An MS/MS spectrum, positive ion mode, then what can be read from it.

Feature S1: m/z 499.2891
[70.0656,100] [C4H8N+] [72.0812,22] [C4H10N+] [84.0811,10] [C5H10N+] [86.0967,31] [C5H12N+] [110.0715,10] [C5H8N3+] [116.0709,10] [C5H10NO2+] [143.1182,10] [C7H15N2O+] [169.1339,58] [C9H17N2O+] [197.1288,35] [C10H17N2O2+] [329.1823,35] [C14H25N4O5+ (loss of C8H14N2O2)]
ID: Likely formula C22H38N6O7 ([M+H]+, ion C22H39N6O7+). A better scan would help confirm this. Estimated probability 0.72. It comes off at 2.0 min.

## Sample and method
Organism: Mus musculus
MS platform: QExactive
Strain: DBA/2J
Material: feces
Time: 1 week
Dataset: Mouse Paroxetine administration
Accession: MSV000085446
